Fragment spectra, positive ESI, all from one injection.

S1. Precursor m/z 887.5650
627.5290[999],628.5346[348],341.3056[335] [C21H41O3+],629.5455[259],93.0721[133],97.1020[129] [C7H13+],
625.4984[107],81.0681[96],771.9500[90],245.2274[88] [C18H29+],342.3132[82],117.0684[77],
79.0579[68],339.2920[68] [C21H39O3+]
Interpretation: Likely the lipid PI 38:4 (C47H83O13P, [M+H]+). Confidence 0.75. Eluted at 8.2 min.

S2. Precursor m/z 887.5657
627.5370[999] [C41H71O4+],628.5402[530],629.5452[204],341.3020[202],133.1010[130] [C10H13+],83.0876[117],
630.5712[115],184.0738[102] [C9H12O4+•],317.0661[102],109.1019[93] [C8H13+],269.2242[88],371.1962[88],
81.0718[76],117.0643[76]
Interpretation: Likely the lipid PI 38:4 (C47H83O13P, [M+H]+). Confidence 0.79. Eluted at 8.2 min.

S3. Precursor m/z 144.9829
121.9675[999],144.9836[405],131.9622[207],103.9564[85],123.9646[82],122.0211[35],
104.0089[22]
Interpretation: Likely inorganic or metal-containing ion. Confidence 0.80. Eluted at 8.2 min.

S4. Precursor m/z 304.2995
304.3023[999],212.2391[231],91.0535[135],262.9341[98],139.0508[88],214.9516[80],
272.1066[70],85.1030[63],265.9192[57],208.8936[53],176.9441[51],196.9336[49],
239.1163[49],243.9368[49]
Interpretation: Ion formula C21H38N+; adduct and structure open. Eluted at 8.3 min.

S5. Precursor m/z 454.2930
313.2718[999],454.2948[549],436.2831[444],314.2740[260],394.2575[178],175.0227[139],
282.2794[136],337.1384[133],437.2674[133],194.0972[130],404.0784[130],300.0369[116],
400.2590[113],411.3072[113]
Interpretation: Ion formula C21H45NO7P+; adduct and structure open. Eluted at 8.3 min.

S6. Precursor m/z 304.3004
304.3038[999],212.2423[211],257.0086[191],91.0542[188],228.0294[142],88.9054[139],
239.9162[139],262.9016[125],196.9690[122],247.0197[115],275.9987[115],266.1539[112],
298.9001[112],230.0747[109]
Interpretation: Tentative composition C21H38N+. Some main peaks are unassigned, so the spectrum may be mixed. Eluted at 8.3 min.

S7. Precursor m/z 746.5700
184.0735[999] [C5H15NO4P+],746.5676[358] [C41H81NO8P+ precursor],603.5264[263],264.2704[152] [C18H34N+],144.0680[125],204.0923[112],
235.9862[104],725.2313[97],85.0289[95] [C4H5O2+],302.0659[93],171.0692[85],248.9161[85],
707.6927[80],196.9465[78]
Interpretation: Likely formula C41H80NO8P ([M+H]+, ion C41H81NO8P+). Class: Glycerophospholipids. Confidence 0.82. Eluted at 8.4 min.

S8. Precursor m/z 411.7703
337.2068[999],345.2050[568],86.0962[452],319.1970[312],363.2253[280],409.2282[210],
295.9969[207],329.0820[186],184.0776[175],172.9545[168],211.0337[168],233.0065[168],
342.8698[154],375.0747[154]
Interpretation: Unknown. Eluted at 8.4 min.

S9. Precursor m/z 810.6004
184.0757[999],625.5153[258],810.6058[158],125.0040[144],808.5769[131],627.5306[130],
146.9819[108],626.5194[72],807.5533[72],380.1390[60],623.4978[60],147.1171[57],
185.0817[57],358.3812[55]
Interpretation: Ion formula C46H85NO8P+; adduct and structure open. Eluted at 8.5 min.

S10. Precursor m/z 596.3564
184.0736[999] [C5H15NO4P+],596.3589[397] [C28H55NO10P+ precursor],125.0031[245],335.1509[60],423.7581[58],242.0304[57] [C9H8NO7+],
467.0374[54],142.0213[53],339.0209[53],527.1102[51],594.3694[50],274.0925[48],
463.1942[47],86.0983[46]
Interpretation: Tentatively the lipid PC 20:1;O2 (C28H54NO10P, [M+H]+). Confidence 0.58. Eluted at 8.6 min.

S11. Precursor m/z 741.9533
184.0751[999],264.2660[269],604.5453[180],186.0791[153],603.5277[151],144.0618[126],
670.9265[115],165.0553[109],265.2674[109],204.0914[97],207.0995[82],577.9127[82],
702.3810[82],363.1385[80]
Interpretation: No confident match or formula. Eluted at 8.6 min.

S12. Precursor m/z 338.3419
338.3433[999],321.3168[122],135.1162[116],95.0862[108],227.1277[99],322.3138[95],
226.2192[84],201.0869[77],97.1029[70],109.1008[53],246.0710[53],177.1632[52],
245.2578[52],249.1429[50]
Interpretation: Ion formula C22H44NO+; adduct and structure open. Eluted at 8.6 min.

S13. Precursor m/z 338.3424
338.3435[999] [C22H44NO+ precursor],321.3159[262] [C22H41O+],97.1010[102] [C7H13+],303.3088[99],83.0866[92] [C6H11+],114.0920[80] [C6H12NO+],
109.1026[67] [C8H13+],100.0784[55],135.1193[46],125.1321[44],212.2046[44],97.0656[42] [C6H9O+],
85.1012[42] [C6H13+],322.3167[41]
Interpretation: Likely formula C22H43NO ([M+H]+, ion C22H44NO+). Confidence 0.90. Eluted at 8.6 min.

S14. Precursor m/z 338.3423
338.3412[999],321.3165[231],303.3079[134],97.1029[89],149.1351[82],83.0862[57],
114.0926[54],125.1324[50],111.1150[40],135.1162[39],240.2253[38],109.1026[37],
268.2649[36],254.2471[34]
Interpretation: Losses from the precursor: NH3 to 321.3165, H2O + NH3 to 303.3079. Eluted at 8.7 min.

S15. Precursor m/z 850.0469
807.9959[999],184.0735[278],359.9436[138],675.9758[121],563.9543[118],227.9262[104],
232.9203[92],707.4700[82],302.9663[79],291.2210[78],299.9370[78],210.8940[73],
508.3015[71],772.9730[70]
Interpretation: Not annotated. Eluted at 8.7 min.

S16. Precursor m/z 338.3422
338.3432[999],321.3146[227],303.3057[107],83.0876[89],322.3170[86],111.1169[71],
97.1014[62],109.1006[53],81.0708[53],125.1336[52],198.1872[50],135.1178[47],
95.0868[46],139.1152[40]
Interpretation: Ion formula C22H44NO+; adduct and structure open. This scan alone may not settle the call. Eluted at 8.7 min.

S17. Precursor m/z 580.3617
184.0745[999] [C5H15NO4P+],580.3663[517] [C28H55NO9P+ precursor],185.0775[143],124.9998[102] [C2H6O4P+],364.2316[82],335.1854[75],
516.5004[72],104.1085[63] [C5H14NO+],484.2750[61],339.2213[60],387.0765[60],88.0383[58],
548.6154[58],412.2494[55] [C18H39NO7P+]
Interpretation: Likely the lipid PC 20:1;O (C28H54NO9P, [M+H]+). Confidence 0.74. Eluted at 8.7 min.

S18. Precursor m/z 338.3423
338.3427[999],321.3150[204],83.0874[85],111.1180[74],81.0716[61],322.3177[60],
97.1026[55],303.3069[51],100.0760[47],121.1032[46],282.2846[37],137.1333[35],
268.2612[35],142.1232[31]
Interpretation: Ion formula C22H44NO+; adduct and structure open. This scan alone may not settle the call. Eluted at 8.7 min.

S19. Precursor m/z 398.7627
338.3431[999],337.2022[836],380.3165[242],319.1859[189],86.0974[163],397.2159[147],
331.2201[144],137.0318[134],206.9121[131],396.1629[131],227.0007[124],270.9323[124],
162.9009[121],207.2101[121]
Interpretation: No confident match or formula. Eluted at 8.7 min.

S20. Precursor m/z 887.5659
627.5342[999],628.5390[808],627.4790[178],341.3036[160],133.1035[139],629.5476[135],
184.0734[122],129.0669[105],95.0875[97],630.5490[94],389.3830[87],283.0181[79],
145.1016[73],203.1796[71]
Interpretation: Tentative composition C47H84O13P+. Eluted at 8.7 min.

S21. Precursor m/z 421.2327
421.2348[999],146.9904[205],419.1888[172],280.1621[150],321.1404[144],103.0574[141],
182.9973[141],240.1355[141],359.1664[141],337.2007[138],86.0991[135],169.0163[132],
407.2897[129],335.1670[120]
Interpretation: Tentative composition C18H39NaO7P+. This scan alone may not settle the call. Eluted at 8.7 min.

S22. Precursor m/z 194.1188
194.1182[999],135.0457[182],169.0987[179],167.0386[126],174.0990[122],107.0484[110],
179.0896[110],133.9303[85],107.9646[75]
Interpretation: Ion formula C11H16NO2+; adduct and structure open. This scan alone may not settle the call. Eluted at 8.7 min.

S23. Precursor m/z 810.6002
184.0738[999] [C5H15NO4P+],808.5759[141],806.5602[106],86.0974[84] [C5H12N+],125.0013[78] [C2H6O4P+],623.5045[63] [C34H72O7P+],
807.5543[49],627.5390[44] [C41H71O4+],419.1776[41],250.9129[33],607.8754[32],139.0057[30],
361.2754[29],146.9826[29]
Interpretation: Likely the lipid PC 38:4 (C46H84NO8P, [M+H]+). Confidence 0.77. Eluted at 8.8 min.

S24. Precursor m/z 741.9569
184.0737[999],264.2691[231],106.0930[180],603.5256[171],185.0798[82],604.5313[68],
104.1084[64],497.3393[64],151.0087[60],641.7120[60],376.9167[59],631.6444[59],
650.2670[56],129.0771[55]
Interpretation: No confident match or formula. Eluted at 8.8 min.

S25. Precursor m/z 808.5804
184.0741[999],808.5806[192] [C44H84NNaO8P+ precursor],623.5053[130],625.5208[124],806.5698[121],125.0016[115],
146.9821[114] [C2H5NaO4P+],185.0781[95],627.5366[52],602.5286[50],203.9601[44],478.3048[37],
628.5403[36],414.7093[35]
Interpretation: Tentative composition C44H84NNaO8P+. Class: Glycerophospholipids. Confidence 0.58. Eluted at 8.8 min.

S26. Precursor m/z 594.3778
184.0736[999] [C5H15NO4P+],594.3854[326] [C29H57NO9P+ precursor],579.7158[46],170.0949[45] [C5H17NO3P+],507.4942[44],86.0604[43] [C4H8NO+],
592.3586[43],211.1016[39],291.1049[38],461.3078[38],554.2526[37],561.5820[37],
327.7678[36],452.2283[36]
Interpretation: Tentatively the lipid PC 21:1;O (C29H56NO9P, [M+H]+). Confidence 0.58. Eluted at 8.8 min.

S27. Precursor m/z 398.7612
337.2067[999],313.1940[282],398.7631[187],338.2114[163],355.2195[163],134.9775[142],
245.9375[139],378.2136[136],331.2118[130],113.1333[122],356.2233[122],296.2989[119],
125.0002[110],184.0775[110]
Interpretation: No confident match or formula. Eluted at 8.8 min.

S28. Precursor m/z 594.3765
184.0755[999] [C5H15NO4P+],594.3777[420] [C29H57NO9P+ precursor],125.0023[85],185.0777[85],86.0974[74] [C5H12N+],416.8103[37],
405.2090[36],411.4251[33],123.0445[29],151.0114[27],357.9150[27],123.1200[26],
570.5185[26],549.1907[26]
Interpretation: Tentatively the lipid PC 21:1;O (C29H56NO9P, [M+H]+). This scan alone may not settle the call. Confidence 0.54. Eluted at 8.8 min.

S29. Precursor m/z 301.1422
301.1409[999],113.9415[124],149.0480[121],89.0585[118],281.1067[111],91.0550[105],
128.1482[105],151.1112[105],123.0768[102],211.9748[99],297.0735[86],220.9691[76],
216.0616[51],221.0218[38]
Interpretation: Tentative composition C16H22NaO4+. This scan alone may not settle the call. Eluted at 8.9 min.

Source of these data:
Acquired on: maXis 4G
Study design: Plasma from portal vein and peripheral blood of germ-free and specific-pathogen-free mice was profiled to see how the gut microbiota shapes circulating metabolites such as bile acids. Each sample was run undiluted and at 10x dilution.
Run type: blank
Dataset: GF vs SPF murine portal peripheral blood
